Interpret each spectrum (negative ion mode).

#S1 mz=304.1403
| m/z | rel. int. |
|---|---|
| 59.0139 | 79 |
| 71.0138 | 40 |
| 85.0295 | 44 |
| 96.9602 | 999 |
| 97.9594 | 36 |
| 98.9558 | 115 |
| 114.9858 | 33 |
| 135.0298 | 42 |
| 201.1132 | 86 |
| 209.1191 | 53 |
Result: Ion formula probably C13H22NO7-. Much of the strong signal is not assigned to this ion. Collision energy 27.5.

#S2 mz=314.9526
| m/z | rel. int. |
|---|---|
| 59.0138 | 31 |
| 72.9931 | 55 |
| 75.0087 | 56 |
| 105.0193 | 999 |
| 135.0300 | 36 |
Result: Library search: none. No confident formula. Small ions: 105.0193 C3H5O4-, 75.0087 C2H3O3-, 72.9931 C2HO3-. Collision energy 27.5.

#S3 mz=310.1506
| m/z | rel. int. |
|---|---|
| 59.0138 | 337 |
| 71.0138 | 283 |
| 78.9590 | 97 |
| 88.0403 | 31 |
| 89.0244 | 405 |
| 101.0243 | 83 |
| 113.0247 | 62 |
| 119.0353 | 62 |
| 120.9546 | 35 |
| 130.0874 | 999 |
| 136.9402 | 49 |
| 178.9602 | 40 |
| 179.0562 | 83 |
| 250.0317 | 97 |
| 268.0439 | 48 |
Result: Ion formula probably C12H24NO8-. Estimated probability 0.83. Collision energy 27.5.
Fragment ions: 59.0138 = C2H3O2-; 71.0138 = C3H3O2-; 89.0244 = C3H5O3-; 101.0243 = C4H5O3-; 113.0247 = C5H5O3- (loss of C7H19NO5); 119.0353 = C4H7O4- (loss of C8H17NO4); 130.0874 = C6H12NO2- (loss of C6H12O6); 179.0562 = C6H11O6- (loss of C6H13NO2)

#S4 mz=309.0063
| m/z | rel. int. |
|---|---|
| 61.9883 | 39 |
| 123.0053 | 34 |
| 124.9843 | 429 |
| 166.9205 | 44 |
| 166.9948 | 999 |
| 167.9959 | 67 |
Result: Likely inorganic or metal-containing ion. Estimated probability 0.80. Collision energy 27.5.

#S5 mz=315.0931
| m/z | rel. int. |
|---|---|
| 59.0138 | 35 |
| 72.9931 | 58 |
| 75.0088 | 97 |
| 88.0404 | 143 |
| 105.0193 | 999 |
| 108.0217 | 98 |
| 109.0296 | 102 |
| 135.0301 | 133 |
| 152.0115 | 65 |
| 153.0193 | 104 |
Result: Ion formula probably C10H19O11-. Estimated probability 0.59. Collision energy 27.5.
Fragment ions: 72.9931 = C2HO3-; 75.0088 = C2H3O3-; 105.0193 = C3H5O4-; 109.0296 = C6H5O2-; 135.0301 = C4H7O5- (loss of C6H12O6); 153.0193 = C7H5O4- (loss of C3H14O7)

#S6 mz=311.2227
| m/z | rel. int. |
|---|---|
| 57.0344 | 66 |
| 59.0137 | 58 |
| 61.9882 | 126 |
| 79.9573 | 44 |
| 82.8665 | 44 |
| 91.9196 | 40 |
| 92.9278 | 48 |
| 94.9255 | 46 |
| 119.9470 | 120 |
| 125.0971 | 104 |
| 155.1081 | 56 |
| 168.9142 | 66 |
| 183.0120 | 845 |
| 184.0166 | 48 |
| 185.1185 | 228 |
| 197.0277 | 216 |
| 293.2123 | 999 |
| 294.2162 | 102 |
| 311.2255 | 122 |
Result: Ion formula probably C18H31O4-. The call may need more than this one scan. Collision energy 27.5.

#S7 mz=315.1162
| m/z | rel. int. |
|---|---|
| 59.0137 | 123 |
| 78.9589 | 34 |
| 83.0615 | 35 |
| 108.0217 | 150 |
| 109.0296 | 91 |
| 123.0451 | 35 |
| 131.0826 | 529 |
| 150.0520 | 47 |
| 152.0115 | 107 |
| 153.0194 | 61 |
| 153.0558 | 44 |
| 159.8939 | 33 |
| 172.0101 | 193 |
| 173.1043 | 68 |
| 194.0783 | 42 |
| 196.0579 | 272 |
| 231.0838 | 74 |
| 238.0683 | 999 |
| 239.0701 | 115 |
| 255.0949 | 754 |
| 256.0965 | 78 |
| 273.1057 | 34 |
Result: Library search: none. No confident formula. Neutral losses: C2H4O2 to 255.0949. Small ions: 131.0826 C5H11N2O2-, 109.0296 C6H5O2-, 59.0137 C2H3O2-. Collision energy 27.5.

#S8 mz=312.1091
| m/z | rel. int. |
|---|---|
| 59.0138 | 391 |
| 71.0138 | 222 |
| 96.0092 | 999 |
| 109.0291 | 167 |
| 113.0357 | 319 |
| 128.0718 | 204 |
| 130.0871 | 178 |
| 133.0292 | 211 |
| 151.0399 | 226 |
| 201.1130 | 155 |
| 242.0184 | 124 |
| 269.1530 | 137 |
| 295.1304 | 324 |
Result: Ion formula probably C14H18NO7-. Estimated probability 0.73. Collision energy 27.5.
Fragment ions: 59.0138 = C2H3O2-; 71.0138 = C3H3O2-; 96.0092 = C4H2NO2-; 109.0291 = C6H5O2-; 128.0718 = C6H10NO2- (loss of C8H8O5); 130.0871 = C6H12NO2- (loss of C8H6O5); 133.0292 = C8H5O2- (loss of C6H13NO5); 151.0399 = C8H7O3- (loss of C6H11NO4)

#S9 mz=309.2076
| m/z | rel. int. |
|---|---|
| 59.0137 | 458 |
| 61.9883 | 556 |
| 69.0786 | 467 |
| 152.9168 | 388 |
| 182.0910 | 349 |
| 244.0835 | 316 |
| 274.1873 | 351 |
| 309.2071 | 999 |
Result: Ion formula probably C18H29O4-. Much of the strong signal is not assigned to this ion. Collision energy 27.5.

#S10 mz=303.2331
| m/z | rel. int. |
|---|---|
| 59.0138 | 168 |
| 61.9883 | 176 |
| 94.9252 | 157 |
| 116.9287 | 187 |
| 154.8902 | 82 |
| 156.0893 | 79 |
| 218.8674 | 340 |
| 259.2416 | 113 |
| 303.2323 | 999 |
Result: Ion formula probably C20H31O2-. Collision energy 27.5.

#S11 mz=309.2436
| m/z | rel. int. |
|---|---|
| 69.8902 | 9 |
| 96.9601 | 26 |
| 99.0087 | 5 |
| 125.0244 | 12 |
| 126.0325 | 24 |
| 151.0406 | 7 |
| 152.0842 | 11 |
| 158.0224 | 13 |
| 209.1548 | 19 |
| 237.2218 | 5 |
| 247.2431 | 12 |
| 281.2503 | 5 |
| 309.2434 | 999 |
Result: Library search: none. No confident formula. Small ions: 125.0244 C6H5O3-, 99.0087 C4H3O3-. Collision energy 27.5.

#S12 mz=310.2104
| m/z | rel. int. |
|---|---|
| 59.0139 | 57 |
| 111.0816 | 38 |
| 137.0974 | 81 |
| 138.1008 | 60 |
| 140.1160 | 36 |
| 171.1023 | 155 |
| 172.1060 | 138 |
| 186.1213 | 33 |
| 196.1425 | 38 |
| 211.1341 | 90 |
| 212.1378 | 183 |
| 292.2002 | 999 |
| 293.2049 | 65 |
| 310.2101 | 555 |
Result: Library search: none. No confident formula. Neutral losses: H2O to 292.2002. Small ions: 59.0139 C2H3O2-. Collision energy 27.5.

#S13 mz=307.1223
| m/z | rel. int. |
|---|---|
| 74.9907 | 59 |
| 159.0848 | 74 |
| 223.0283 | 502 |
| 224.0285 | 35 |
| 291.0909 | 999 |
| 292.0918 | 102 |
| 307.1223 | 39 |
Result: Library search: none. Ranked ion formulas (unconfirmed): C13H23O6S- 0.88; C16H20ClN2O2- 0.11. If right, neutral C13H24O6S, [M-H]-. Under C13H23O6S-: fragments: 291.0909 C12H19O6S-, 223.0283 C7H11O6S-, 159.0848 C8H15OS-, 74.9907 C2H3OS-. Collision energy 27.5.

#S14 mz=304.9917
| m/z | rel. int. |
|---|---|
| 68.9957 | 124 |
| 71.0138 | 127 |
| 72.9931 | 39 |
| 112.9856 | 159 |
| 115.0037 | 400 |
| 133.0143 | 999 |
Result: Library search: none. No confident formula. Small ions: 115.0037 C4H3O4-, 71.0138 C3H3O2-. Collision energy 27.5.

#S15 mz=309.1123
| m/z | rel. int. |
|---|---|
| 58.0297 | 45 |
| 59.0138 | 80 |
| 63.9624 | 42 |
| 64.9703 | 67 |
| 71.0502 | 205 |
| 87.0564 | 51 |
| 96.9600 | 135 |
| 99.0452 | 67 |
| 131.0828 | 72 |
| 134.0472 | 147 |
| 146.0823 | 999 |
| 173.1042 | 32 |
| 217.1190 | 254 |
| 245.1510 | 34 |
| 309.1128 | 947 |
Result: Ion formula probably C11H21N2O6S-. Estimated probability 0.58. Collision energy 27.5.
Structure candidates for C11H22N2O6S [M-H]-, most likely first: CC(C)(CO)C(O)C(=O)NCCC(=O)NCCS(=O)O (in silico) 0.19; none of these 0.81
Fragment ions: 58.0297 = C2H4NO-; 59.0138 = C2H3O2-; 64.9703 = HO2S-; 71.0502 = C4H7O-; 87.0564 = C3H7N2O-; 96.9600 = HO4S-; 99.0452 = C5H7O2-; 131.0828 = C5H11N2O2- (loss of C6H10O4S); 146.0823 = C6H12NO3- (loss of C5H9NO3S); 217.1190 = C9H17N2O4- (loss of C2H4O2S); 309.1128 = C11H21N2O6S- precursor

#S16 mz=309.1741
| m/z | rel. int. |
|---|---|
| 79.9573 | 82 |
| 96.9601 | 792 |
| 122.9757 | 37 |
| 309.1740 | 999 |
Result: [M-H]- of C14H30O5S; probably C12-ae1s (tentative), CCCCCCCCCCCCOCCOS(=O)(=O)O or a near isomer. Class: Organic sulfuric acids and derivatives. Estimated probability 0.81. Collision energy 27.5.
Structure candidates for C14H30O5S [M-H]-, most likely first: C12-ae1s (tentative), CCCCCCCCCCCCOCCOS(=O)(=O)O 0.81; none of these 0.19
Fragment ions: 96.9601 = HO4S-; 122.9757 = C2H3O4S- (loss of C12H26O); 309.1740 = C14H29O5S- precursor

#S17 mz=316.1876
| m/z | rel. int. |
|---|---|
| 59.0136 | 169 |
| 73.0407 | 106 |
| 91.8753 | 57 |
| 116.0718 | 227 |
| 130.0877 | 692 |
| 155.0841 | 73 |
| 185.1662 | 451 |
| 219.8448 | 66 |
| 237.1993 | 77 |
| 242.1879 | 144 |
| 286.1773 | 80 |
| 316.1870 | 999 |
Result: [M-H]- of C14H27N3O5; a weak lead is Ser-Val-Leu, CC(C)CC(NC(=O)C(NC(=O)C(N)CO)C(C)C)C(=O)O or something close to it. Estimated probability 0.51. Collision energy 27.5.
Fragment ions: 59.0136 = C2H3O2-; 73.0407 = C2H5N2O-; 116.0718 = C5H10NO2-; 130.0877 = C6H12NO2- (loss of C8H14N2O3); 185.1662 = C10H21N2O- (loss of C4H5NO4); 242.1879 = C12H24N3O2- (loss of C2H2O3); 286.1773 = C13H24N3O4- (loss of CH2O); 316.1870 = C14H26N3O5- precursor

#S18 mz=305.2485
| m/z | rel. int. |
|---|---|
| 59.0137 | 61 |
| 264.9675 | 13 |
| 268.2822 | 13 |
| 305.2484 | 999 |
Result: Ion C20H33O2-, likely [M-H]- of C20H34O2; structure open. Estimated probability 0.79. Collision energy 27.5.
Fragment ions: 59.0137 = C2H3O2-; 305.2484 = C20H33O2- precursor

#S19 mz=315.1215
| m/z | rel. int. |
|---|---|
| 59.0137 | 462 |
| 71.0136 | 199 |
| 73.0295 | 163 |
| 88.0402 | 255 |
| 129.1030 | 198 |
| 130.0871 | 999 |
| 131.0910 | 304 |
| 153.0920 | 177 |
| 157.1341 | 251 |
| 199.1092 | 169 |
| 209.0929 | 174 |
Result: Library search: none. No confident formula. Small ions: 130.0871 C6H12NO2-, 88.0402 C3H6NO2-, 73.0295 C3H5O2-, 71.0136 C3H3O2-, 59.0137 C2H3O2-. Collision energy 27.5.

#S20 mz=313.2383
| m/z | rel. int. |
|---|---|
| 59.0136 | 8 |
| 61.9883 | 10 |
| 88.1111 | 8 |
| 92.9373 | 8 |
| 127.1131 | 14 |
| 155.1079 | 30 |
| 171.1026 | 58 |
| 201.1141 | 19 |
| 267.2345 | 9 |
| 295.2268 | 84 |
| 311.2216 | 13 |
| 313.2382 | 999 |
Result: The ion is C18H33O4-. Class: Fatty Acyls. Estimated probability 1.00. Collision energy 27.5.
Fragment ions: 59.0136 = C2H3O2-; 127.1131 = C8H15O- (loss of C10H18O3); 155.1079 = C9H15O2- (loss of C9H18O2); 171.1026 = C9H15O3- (loss of C9H18O); 201.1141 = C10H17O4- (loss of C8H16); 313.2382 = C18H33O4- precursor

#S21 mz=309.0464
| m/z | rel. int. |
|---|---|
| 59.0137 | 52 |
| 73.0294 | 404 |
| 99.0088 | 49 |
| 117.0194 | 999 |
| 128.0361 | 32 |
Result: Ion C10H13O11-, likely [M-H]- of C10H14O11; structure open. Estimated probability 0.79. Collision energy 27.5.
Fragment ions: 59.0137 = C2H3O2-; 73.0294 = C3H5O2-; 99.0088 = C4H3O3-; 117.0194 = C4H5O4- (loss of C6H8O7)

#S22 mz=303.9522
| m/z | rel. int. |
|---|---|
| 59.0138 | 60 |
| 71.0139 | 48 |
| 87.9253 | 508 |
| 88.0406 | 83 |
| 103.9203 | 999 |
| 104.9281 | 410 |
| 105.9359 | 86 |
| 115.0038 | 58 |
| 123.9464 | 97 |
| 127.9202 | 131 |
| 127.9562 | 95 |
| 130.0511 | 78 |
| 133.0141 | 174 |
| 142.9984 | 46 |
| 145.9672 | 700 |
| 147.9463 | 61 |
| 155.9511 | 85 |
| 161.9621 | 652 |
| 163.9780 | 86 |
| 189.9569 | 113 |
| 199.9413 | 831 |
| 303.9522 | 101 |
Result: Likely inorganic or metal-containing ion. Estimated probability 0.80. Collision energy 27.5.

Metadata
Species named by the depositors: Pinellia ternata
Instrument: Q Exactive
Data set: Reference metabolome of Pinellia ternata, several tissues, redundant spectra removed
